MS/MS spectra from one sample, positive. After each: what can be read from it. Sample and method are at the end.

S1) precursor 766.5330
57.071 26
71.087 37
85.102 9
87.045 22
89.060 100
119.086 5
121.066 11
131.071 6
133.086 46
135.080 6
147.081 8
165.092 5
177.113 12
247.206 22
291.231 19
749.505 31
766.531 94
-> Losses from the precursor: NH3 to 749.505. Main product ions: 749.505 C39H73O13+, 247.206 C17H27O+, 133.086 C6H13O3+, 89.060 C4H9O2+, 71.087 C5H11+, 57.071 C4H9+. [M+NH4]+ of C39H72O13; a weak lead is CCCCCCCCCc1ccc(OCCOCCOCCOCCOCCOCCOCCOCCOCCOCCOCCOCCO)cc1 or something close to it. Likely class: Phenol ethers. (p = 0.53). It comes off at 4.8 min.
Candidates for C39H72O13 [M+NH4]+, with the chance of each: CCCCCCCCCc1ccc(OCCOCCOCCOCCOCCOCCOCCOCCOCCOCCOCCOCCO)cc1 34%; CCCCCCC(C)(C)c1ccc(OCCOCCOCCOCCOCCOCCOCCOCCOCCOCCOCCOCCO)cc1 10%; CCC(C)CCC(CC)c1ccc(OCCOCCOCCOCCOCCOCCOCCOCCOCCOCCOCCOCCO)cc1 6%; CCCCC(CCCC)c1ccc(OCCOCCOCCOCCOCCOCCOCCOCCOCCOCCOCCOCCO)cc1 3%; other 47%

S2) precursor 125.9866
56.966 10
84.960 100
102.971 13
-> Likely calcium adduct ion: CaC3H4NO2+. (p = 0.65). It comes off at 4.7 min.

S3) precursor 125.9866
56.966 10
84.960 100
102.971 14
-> Likely calcium adduct ion: CaC3H4NO2+. (p = 0.65). It comes off at 4.8 min.

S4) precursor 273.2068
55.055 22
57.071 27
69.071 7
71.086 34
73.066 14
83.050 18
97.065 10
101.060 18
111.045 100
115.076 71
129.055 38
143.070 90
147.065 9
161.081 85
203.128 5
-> Ion C15H29O4+, likely [M+H]+ of C15H28O4; structure open. Likely class: Fatty Acyls. This scan alone may not settle the call. (p = 0.89). It comes off at 4.8 min.
Candidates for C15H28O4 [M+H]+, with the chance of each: 10-O-butyl 1-O-methyl decanedioate, CCCCOC(=O)CCCCCCCCC(=O)OC 39%; other 61%

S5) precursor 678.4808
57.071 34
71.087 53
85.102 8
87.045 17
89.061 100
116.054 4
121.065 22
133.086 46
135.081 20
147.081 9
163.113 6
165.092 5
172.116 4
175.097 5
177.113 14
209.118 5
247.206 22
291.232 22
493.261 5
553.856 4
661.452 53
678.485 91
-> Losses from the precursor: NH3 to 661.452. [M+NH4]+ of C35H64O11; a weak lead is CC(C)CCCCCCc1ccc(OCCOCCOCCOCCOCCOCCOCCOCCOCCOCCO)cc1 or something close to it. Likely class: Phenol ethers. (p = 0.52). It comes off at 4.8 min.
Candidates for C35H64O11 [M+NH4]+, with the chance of each: CCCCCCCCCc1ccc(OCCOCCOCCOCCOCCOCCOCCOCCOCCOCCO)cc1 29%; CCCCCCC(C)(C)c1ccc(OCCOCCOCCOCCOCCOCCOCCOCCOCCOCCO)cc1 14%; CC(C)C(C)CC(C)(C)c1ccc(OCCOCCOCCOCCOCCOCCOCCOCCOCCOCCO)cc1 6%; CC(C)CCCCCCc1ccc(OCCOCCOCCOCCOCCOCCOCCOCCOCCOCCO)cc1 3%; other 48%

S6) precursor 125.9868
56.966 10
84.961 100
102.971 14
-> Likely calcium adduct ion: CaC3H4NO2+. (p = 0.65). It comes off at 4.7 min.

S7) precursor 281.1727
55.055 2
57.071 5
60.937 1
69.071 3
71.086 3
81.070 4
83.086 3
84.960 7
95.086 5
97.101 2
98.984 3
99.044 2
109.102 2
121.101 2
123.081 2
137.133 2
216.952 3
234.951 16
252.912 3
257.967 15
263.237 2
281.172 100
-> Fragments with one fitting formula: 95.086 C7H11+, 83.086 C6H11+, 81.070 C6H9+, 69.071 C5H9+, 57.071 C4H9+. It comes off at 4.4 min.

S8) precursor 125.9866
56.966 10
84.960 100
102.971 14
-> Likely calcium adduct ion: CaC3H4NO2+. (p = 0.65). It comes off at 4.5 min.

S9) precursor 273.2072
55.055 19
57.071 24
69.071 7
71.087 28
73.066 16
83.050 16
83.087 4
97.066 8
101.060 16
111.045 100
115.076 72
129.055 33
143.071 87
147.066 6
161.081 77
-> Ion C15H29O4+, likely [M+H]+ of C15H28O4; structure open. Likely class: Fatty Acyls. This scan alone may not settle the call. (p = 0.90). It comes off at 4.8 min.
Candidates for C15H28O4 [M+H]+, with the chance of each: 10-O-butyl 1-O-methyl decanedioate, CCCCOC(=O)CCCCCCCCC(=O)OC 43%; other 57%

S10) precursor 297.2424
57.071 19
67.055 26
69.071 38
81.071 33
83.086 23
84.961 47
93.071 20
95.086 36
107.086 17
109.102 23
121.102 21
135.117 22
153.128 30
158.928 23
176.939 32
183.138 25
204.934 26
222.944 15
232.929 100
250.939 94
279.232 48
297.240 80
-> Losses from the precursor: H2O to 279.232. Fragments with one fitting formula: 95.086 C7H11+, 83.086 C6H11+, 81.071 C6H9+, 69.071 C5H9+, 67.055 C5H7+. It comes off at 4.8 min.

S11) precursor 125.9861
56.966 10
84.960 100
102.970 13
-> Likely calcium adduct ion: CaC3H4NO2+. (p = 0.65). It comes off at 4.5 min.

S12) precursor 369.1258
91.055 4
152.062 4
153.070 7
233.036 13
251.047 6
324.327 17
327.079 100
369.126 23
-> Losses from the precursor: C3H6 to 327.079. [M+H]+ of C21H21O4P; a weak lead is diphenyl (4-propan-2-ylphenyl) phosphate, CC(C)c1ccc(OP(=O)(Oc2ccccc2)Oc2ccccc2)cc1 or something close to it. Likely class: Organic phosphoric acids and derivatives. (p = 0.51). It comes off at 4.9 min.
Candidates for C21H21O4P [M+H]+, with the chance of each: 2-Isopropylphenyl diphenyl phosphate, CC(C)c1ccccc1OP(=O)(Oc1ccccc1)Oc1ccccc1 30%; diphenyl (4-propan-2-ylphenyl) phosphate, CC(C)c1ccc(OP(=O)(Oc2ccccc2)Oc2ccccc2)cc1 19%; diphenyl (3-propan-2-ylphenyl) phosphate, CC(C)c1cccc(OP(=O)(Oc2ccccc2)Oc2ccccc2)c1 3%; other 48%

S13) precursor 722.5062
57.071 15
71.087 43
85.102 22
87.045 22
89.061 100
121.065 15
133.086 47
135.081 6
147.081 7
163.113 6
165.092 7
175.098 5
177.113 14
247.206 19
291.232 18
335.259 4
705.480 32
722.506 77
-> Losses from the precursor: NH3 to 705.480. [M+NH4]+ of C37H68O12; a weak lead is CCCCCCCCCc1ccc(OCCOCCOCCOCCOCCOCCOCCOCCOCCOCCOCCO)cc1 or something close to it. Likely class: Phenol ethers. (p = 0.52). It comes off at 4.8 min.
Candidates for C37H68O12 [M+NH4]+, with the chance of each: CCCCCCCCCc1ccc(OCCOCCOCCOCCOCCOCCOCCOCCOCCOCCOCCO)cc1 37%; CCCCCCC(C)(C)c1ccc(OCCOCCOCCOCCOCCOCCOCCOCCOCCOCCOCCO)cc1 11%; CCC(C)CCC(CC)c1ccc(OCCOCCOCCOCCOCCOCCOCCOCCOCCOCCOCCO)cc1 6%; other 46%

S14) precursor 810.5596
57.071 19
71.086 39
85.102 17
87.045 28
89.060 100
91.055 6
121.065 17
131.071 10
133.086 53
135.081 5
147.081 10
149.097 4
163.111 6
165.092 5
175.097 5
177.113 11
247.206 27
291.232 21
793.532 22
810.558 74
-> Losses from the precursor: NH3 to 793.532. Fragment formulas: 133.086 C6H13O3+, 89.060 C4H9O2+. [M+NH4]+ of C41H76O14; a weak lead is CCCCCCCCCc1ccc(OCCOCCOCCOCCOCCOCCOCCOCCOCCOCCOCCOCCOCCO)cc1 or something close to it. (p = 0.52). It comes off at 4.8 min.
Candidates for C41H76O14 [M+NH4]+, with the chance of each: CCCCCCCCCc1ccc(OCCOCCOCCOCCOCCOCCOCCOCCOCCOCCOCCOCCOCCO)cc1 23%; CCCCCCC(C)(C)c1ccc(OCCOCCOCCOCCOCCOCCOCCOCCOCCOCCOCCOCCOCCO)cc1 5%; CCC(C)CCC(CC)c1ccc(OCCOCCOCCOCCOCCOCCOCCOCCOCCOCCOCCOCCOCCO)cc1 5%; CCCCCC(C)(CC)c1ccc(OCCOCCOCCOCCOCCOCCOCCOCCOCCOCCOCCOCCOCCO)cc1 3%; other 64%

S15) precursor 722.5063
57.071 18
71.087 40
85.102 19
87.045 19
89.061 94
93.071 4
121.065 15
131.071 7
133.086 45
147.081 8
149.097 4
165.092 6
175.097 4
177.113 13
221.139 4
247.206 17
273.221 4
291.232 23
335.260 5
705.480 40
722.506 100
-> Losses from the precursor: NH3 to 705.480. [M+NH4]+ of C37H68O12; a weak lead is CCCCCCCCCc1ccc(OCCOCCOCCOCCOCCOCCOCCOCCOCCOCCOCCO)cc1 or something close to it. Likely class: Phenol ethers. (p = 0.52). It comes off at 4.9 min.
Candidates for C37H68O12 [M+NH4]+, with the chance of each: CCCCCCCCCc1ccc(OCCOCCOCCOCCOCCOCCOCCOCCOCCOCCOCCO)cc1 37%; CCCCCCC(C)(C)c1ccc(OCCOCCOCCOCCOCCOCCOCCOCCOCCOCCOCCO)cc1 11%; CCC(C)CCC(CC)c1ccc(OCCOCCOCCOCCOCCOCCOCCOCCOCCOCCOCCO)cc1 6%; other 46%

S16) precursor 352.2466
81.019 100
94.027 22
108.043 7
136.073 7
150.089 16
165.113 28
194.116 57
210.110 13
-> Ion C18H35NNaO4+, likely [M+Na]+ of C18H35NO4; structure open. (p = 0.78). It comes off at 4.9 min.
Candidates for C18H35NO4 [M+Na]+, with the chance of each: CCCCCCCCC1OOC(CCCCCCCC(N)=O)O1 (in silico) 19%; other 81%

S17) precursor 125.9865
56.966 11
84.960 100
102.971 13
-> Likely calcium adduct ion: CaC3H4NO2+. (p = 0.65). It comes off at 4.4 min.

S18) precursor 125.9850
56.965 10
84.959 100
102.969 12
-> Likely calcium adduct ion: CaC3H4NO2+. (p = 0.89). It comes off at 4.6 min.

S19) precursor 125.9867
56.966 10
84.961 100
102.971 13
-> Likely calcium adduct ion: CaC3H4NO2+. (p = 0.65). It comes off at 4.8 min.

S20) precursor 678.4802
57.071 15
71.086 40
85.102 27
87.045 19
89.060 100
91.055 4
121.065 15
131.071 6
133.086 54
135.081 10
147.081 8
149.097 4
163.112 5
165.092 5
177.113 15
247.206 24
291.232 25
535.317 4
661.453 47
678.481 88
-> Losses from the precursor: NH3 to 661.453. Assigned ions: 661.453 C35H65O11+, 133.086 C6H13O3+, 89.060 C4H9O2+, 71.086 C5H11+. [M+NH4]+ of C35H64O11; a weak lead is CC(C)CCCCCCc1ccc(OCCOCCOCCOCCOCCOCCOCCOCCOCCOCCO)cc1 or something close to it. Likely class: Phenol ethers. (p = 0.52). It comes off at 4.9 min.
Candidates for C35H64O11 [M+NH4]+, with the chance of each: CCCCCCCCCc1ccc(OCCOCCOCCOCCOCCOCCOCCOCCOCCOCCO)cc1 29%; CCCCCCC(C)(C)c1ccc(OCCOCCOCCOCCOCCOCCOCCOCCOCCOCCO)cc1 14%; CC(C)C(C)CC(C)(C)c1ccc(OCCOCCOCCOCCOCCOCCOCCOCCOCCOCCO)cc1 6%; CC(C)CCCCCCc1ccc(OCCOCCOCCOCCOCCOCCOCCOCCOCCOCCO)cc1 3%; other 48%

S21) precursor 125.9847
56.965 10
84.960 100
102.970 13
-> Likely calcium adduct ion: CaC3H4NO2+. (p = 0.89). It comes off at 4.6 min.

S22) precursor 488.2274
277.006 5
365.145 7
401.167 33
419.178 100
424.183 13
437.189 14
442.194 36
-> Tentative formulas, best first: C19H39NO11P+ 0.09. It comes off at 4.7 min.

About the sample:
Mass spectrometer: LTQ Orbitrap
Preparation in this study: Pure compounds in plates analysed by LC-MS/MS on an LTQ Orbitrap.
Study design: A library of pure natural compounds isolated from plants by a pharmaceutical company was analysed by LC-MS/MS to build reference spectra. Each run is a different standard; there is no experimental comparison.
Method: LTQ Orbitrap, LC-MS/MS
Material: pure plant-derived natural compounds
Run type: standard
Dataset: MSMS-Chooser-[PF076-STDS-01]
Accession: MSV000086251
